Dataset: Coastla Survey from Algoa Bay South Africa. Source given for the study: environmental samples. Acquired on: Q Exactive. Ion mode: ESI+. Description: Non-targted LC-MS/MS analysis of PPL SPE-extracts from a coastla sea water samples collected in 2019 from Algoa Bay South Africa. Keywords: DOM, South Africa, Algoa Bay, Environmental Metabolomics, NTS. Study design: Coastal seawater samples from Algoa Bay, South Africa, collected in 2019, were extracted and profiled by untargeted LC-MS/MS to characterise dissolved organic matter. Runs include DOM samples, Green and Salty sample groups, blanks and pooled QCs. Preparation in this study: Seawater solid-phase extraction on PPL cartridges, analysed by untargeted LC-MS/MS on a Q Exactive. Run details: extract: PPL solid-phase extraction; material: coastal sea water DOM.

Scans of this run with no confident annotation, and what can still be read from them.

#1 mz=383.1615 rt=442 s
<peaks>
79.055: 289 C6H7+
93.070: 397 C7H9+
119.086: 296 C9H11+
131.086: 334 C10H11+
135.081: 289 C9H11O+
145.101: 335 C11H13+
157.101: 373 C12H13+
171.117: 310 C13H15+
199.112: 313 C14H15O+
223.148: 319 C17H19+
241.158: 542 C17H21O+
277.135: 285 C18H22K+
295.146: 999 C18H24KO+ (loss of C3H4O3)
337.156: 300 C20H26KO2+ (loss of CH2O2)
</peaks>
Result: Tentative composition C21H28KO4+. Confidence 0.69.

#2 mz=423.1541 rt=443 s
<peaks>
369.167: 151
387.178: 999 C20H28NaO6+ (loss of HCl)
423.153: 494 C20H29ClNaO6+ precursor
</peaks>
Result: C20H29ClNaO6+; most likely C20H29ClO6 as [M+Na]+. No structure assigned. Confidence 0.88.

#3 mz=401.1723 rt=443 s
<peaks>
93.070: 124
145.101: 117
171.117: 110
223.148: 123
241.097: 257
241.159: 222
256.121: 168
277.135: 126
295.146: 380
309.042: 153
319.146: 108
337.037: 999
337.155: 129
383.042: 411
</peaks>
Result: Tentative composition C21H30KO5+.

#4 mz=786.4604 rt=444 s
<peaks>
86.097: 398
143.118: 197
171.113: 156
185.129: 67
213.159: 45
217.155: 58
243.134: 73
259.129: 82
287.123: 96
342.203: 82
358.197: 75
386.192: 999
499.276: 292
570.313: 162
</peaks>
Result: By mass alone: 143.118 C7H15N2O+, 86.097 C5H12N+. Commonly read as 86.097 (leucine or isoleucine immonium), though other structures fit.

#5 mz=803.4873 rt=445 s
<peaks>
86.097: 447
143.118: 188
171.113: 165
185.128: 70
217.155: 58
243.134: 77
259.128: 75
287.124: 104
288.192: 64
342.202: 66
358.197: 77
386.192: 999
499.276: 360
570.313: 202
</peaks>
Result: By mass alone: 171.113 C8H15N2O2+, 143.118 C7H15N2O+, 86.097 C5H12N+. Commonly read as 86.097 (leucine or isoleucine immonium), though other structures fit.

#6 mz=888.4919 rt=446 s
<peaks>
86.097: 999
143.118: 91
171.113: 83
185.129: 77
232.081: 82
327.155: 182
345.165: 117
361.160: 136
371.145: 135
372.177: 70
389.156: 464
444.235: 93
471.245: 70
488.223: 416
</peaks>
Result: By mass alone: 171.113 C8H15N2O2+, 143.118 C7H15N2O+, 86.097 C5H12N+. Commonly read as 86.097 (leucine or isoleucine immonium), though other structures fit.

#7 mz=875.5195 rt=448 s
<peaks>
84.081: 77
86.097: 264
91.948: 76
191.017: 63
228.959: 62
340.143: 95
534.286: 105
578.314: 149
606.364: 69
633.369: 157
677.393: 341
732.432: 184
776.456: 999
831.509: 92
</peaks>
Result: By mass alone: 86.097 C5H12N+, 84.081 C5H10N+. Commonly read as 86.097 (leucine or isoleucine immonium), though other structures fit.

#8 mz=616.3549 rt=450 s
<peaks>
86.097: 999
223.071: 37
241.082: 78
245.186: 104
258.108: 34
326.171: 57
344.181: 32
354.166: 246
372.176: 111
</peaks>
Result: By mass alone: 86.097 C5H12N+. Commonly read as 86.097 (leucine or isoleucine immonium), though other structures fit.
